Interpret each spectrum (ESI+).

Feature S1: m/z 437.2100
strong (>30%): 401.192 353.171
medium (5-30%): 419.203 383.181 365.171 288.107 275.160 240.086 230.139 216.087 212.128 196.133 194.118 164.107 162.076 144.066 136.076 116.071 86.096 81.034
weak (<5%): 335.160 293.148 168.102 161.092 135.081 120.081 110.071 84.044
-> Ion C18H33N2O10+, likely [M+H]+ of C18H32N2O10; structure open. Likely class: Carboxylic acids and derivatives. Confidence 0.81. Elutes at 86 s.
Peak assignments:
  m/z 419.203 C18H31N2O9+ (loss of H2O)
  m/z 401.192 C18H29N2O8+ (loss of 2 H2O)
  m/z 383.181 C18H27N2O7+ (loss of 3 H2O)
  m/z 365.171 C18H25N2O6+ (loss of H8O4)
  m/z 353.171 C17H25N2O6+ (loss of CH8O4)
  m/z 335.160 C17H23N2O5+
  m/z 293.148 C15H21N2O4+
  m/z 288.107 C12H18NO7+
  m/z 275.160 C12H23N2O5+
  m/z 240.086 C11H14NO5+
  m/z 230.139 C11H20NO4+
  m/z 216.087 C9H14NO5+
  m/z 212.128 C11H18NO3+
  m/z 196.133 C11H18NO2+
  m/z 194.118 C11H16NO2+
  m/z 164.107 C10H14NO+
  m/z 162.076 C6H12NO4+
  m/z 144.066 C6H10NO3+
  m/z 136.076 C8H10NO+
  m/z 135.081 C9H11O+
  m/z 116.071 C5H10NO2+
  m/z 86.096 C5H12N+
  m/z 81.034 C5H5O+

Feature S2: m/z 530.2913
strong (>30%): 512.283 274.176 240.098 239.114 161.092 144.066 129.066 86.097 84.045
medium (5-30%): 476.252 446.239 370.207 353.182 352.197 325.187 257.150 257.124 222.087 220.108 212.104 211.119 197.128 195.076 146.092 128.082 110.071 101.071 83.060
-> Ion C22H40N7O8+, likely [M+H]+ of C22H39N7O8; structure open. Confidence 0.86. Elutes at 88 s.
Peak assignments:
  m/z 512.283 C22H38N7O7+ (loss of H2O)
  m/z 353.182 C16H25N4O5+
  m/z 222.087 C10H12N3O3+
  m/z 220.108 C11H14N3O2+
  m/z 212.104 C9H14N3O3+
  m/z 197.128 C10H17N2O2+
  m/z 195.076 C9H11N2O3+
  m/z 161.092 C6H13N2O3+
  m/z 146.092 C5H12N3O2+
  m/z 144.066 C6H10NO3+
  m/z 129.066 C5H9N2O2+
  m/z 128.082 C5H10N3O+
  m/z 110.071 C5H8N3+
  m/z 101.071 C4H9N2O+
  m/z 86.097 C5H12N+
  m/z 84.045 C4H6NO+
  m/z 83.060 C4H7N2+
Ranked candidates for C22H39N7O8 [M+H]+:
  0.13 COC(=O)C(CCC(N)=O)NC(=O)C(CC(C)C)NC(=O)C(CCC(N)=O)NC(=O)C(N)CCC(N)=O (in silico)
  0.87 something else

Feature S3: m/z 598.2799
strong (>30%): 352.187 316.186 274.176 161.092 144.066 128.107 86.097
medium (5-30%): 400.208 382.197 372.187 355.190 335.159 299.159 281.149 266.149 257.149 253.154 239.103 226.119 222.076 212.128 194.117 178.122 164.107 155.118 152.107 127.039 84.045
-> Losses from the precursor: C12H20O10 to 274.176. Low-mass fragments fit 161.092 C6H13N2O3+, 144.066 C6H10NO3+, 86.097 C5H12N+, 84.045 C4H6NO+. Elutes at 95 s.

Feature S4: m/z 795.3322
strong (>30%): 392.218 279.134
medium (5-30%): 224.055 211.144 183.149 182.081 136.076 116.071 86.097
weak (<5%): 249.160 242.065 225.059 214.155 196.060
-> Low-mass fragments fit 116.071 C5H10NO2+, 86.097 C5H12N+. Elutes at 123 s.

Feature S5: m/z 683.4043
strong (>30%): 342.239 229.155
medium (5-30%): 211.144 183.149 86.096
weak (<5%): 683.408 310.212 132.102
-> Composition C31H55N8O9+; not identified further. This scan alone may not settle the call. Confidence 0.93. Elutes at 137 s.
Peak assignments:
  m/z 683.408 C31H55N8O9+ precursor
  m/z 229.155 C11H21N2O3+
  m/z 211.144 C11H19N2O2+
  m/z 183.149 C10H19N2O+
  m/z 86.096 C5H12N+

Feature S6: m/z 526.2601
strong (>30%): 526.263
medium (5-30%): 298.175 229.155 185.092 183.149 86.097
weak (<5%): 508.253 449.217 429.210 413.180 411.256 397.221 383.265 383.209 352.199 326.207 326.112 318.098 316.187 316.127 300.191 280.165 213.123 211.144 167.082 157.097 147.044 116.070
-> Low-mass fragments fit 116.070 C5H10NO2+, 86.097 C5H12N+. Candidate ion formulas, none certain: C21H40N3O12+, score 0.10. Elutes at 153 s.

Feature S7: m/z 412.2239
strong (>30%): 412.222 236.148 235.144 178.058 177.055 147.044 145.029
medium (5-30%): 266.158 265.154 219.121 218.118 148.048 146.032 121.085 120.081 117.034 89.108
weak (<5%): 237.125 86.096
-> Low-mass fragments fit 120.081 C8H10N+, 89.108 C4H13N2+. Elutes at 183 s.

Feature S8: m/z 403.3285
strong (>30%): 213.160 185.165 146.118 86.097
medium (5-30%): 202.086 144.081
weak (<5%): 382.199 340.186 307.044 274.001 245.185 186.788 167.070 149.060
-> Low-mass fragments fit 144.081 C10H10N+, 86.097 C5H12N+. Elutes at 184 s.

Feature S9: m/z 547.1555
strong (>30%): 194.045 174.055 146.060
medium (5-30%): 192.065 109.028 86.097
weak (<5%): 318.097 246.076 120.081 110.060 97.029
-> Low-mass fragments fit 86.097 C5H12N+. Candidate ion formulas, none certain: C17H33N4O12P2+, score 0.13. Elutes at 186 s.

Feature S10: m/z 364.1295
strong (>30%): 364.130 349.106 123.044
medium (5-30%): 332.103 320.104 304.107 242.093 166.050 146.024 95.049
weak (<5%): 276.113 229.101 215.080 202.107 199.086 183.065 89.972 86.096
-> Tentatively Circumdatin B, COC1=Cc2c(nc3n(c2=O)-c2ccccc2C(=O)N2CCCC32)OC=C1 (C20H17N3O4, [M+H]+). Confidence 0.57. Elutes at 218 s.
Peak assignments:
  m/z 364.130 C20H18N3O4+ precursor
  m/z 349.106 C19H15N3O4+•
  m/z 332.103 C19H14N3O3+ (loss of CH4O)
  m/z 320.104 C18H14N3O3+ (loss of C2H4O)
  m/z 304.107 C18H14N3O2+ (loss of C2H4O2)
  m/z 242.093 C13H12N3O2+
  m/z 199.086 C12H11N2O+
  m/z 166.050 C8H8NO3+
  m/z 123.044 C7H7O2+
  m/z 95.049 C6H7O+
Ranked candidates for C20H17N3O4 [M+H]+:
  0.57 Circumdatin B, COC1=Cc2c(nc3n(c2=O)-c2ccccc2C(=O)N2CCCC32)OC=C1
  0.43 something else

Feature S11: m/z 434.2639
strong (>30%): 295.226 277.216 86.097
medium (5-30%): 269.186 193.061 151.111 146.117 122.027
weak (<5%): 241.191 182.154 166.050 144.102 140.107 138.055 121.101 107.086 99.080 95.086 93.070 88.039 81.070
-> Tentative composition C23H36N3O5+. Confidence 0.57. Elutes at 222 s.
Peak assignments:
  m/z 295.226 C18H31O3+
  m/z 277.216 C18H29O2+
  m/z 269.186 C14H25N2O3+
  m/z 193.061 C9H9N2O3+
  m/z 182.154 C11H20NO+
  m/z 151.111 C10H15O+
  m/z 146.117 C7H16NO2+
  m/z 86.097 C5H12N+

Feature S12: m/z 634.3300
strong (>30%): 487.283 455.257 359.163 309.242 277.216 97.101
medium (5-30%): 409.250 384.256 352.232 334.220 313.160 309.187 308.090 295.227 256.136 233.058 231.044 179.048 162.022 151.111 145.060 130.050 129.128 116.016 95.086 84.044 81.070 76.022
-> Low-mass fragments fit 145.060 C5H9N2O3+, 130.050 C5H8NO3+, 129.128 C8H17O+, 97.101 C7H13+, 95.086 C7H11+, 84.044 C4H6NO+, 81.070 C6H9+. Elutes at 243 s.

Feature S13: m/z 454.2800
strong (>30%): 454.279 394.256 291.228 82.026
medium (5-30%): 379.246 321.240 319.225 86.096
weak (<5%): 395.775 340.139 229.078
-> [M+Na]+ of C22H41NO7; a weak lead is Sphingofungin C, CCCCCCC(O)CCCCCCC=CC(OC(C)=O)C(O)C(O)C(N)C(=O)O or something close to it. Likely class: Fatty Acyls. Confidence 0.51. Elutes at 247 s.
Peak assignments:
  m/z 454.279 C22H41NNaO7+ precursor
  m/z 394.256 C20H37NNaO5+ (loss of C2H4O2)
  m/z 379.246 C20H36NaO5+ (loss of C2H5NO2)
  m/z 321.240 C18H34NaO3+
  m/z 319.225 C18H32NaO3+
  m/z 291.228 C17H32NaO2+
  m/z 86.096 C5H12N+
  m/z 82.026 C2H5NNaO+
Ranked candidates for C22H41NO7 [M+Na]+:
  0.39 Sphingofungin C, CCCCCCC(O)CCCCCCC=CC(OC(C)=O)C(O)C(O)C(N)C(=O)O
  0.06 4-acetyloxy-2-amino-3,5,14-trihydroxyicos-6-enoic acid, CCCCCCC(O)CCCCCCC=CC(O)C(OC(C)=O)C(O)C(N)C(=O)O
  0.55 something else

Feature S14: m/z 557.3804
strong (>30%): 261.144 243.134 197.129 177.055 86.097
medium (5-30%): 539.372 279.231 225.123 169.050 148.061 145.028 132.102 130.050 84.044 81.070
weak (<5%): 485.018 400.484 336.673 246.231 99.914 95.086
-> Low-mass fragments fit 130.050 C5H8NO3+, 86.097 C5H12N+, 84.044 C4H6NO+, 81.070 C6H9+. Elutes at 258 s.

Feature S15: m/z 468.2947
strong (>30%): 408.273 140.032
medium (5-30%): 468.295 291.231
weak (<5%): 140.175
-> Tentative composition C23H43NNaO7+. Another ion of the same compound would help confirm this. Confidence 0.57. Elutes at 261 s.
Peak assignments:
  m/z 468.295 C23H43NNaO7+ precursor
  m/z 408.273 C21H39NNaO5+ (loss of C2H4O2)
  m/z 140.032 C4H7NNaO3+

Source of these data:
Organism or sample type: Zea mays
Acquired on: Q-Exactive
Preparation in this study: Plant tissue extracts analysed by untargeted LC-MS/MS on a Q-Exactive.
Material: seed
Treatment: uninoculated control
Time: time point T4
Project: Corn Time Laps II
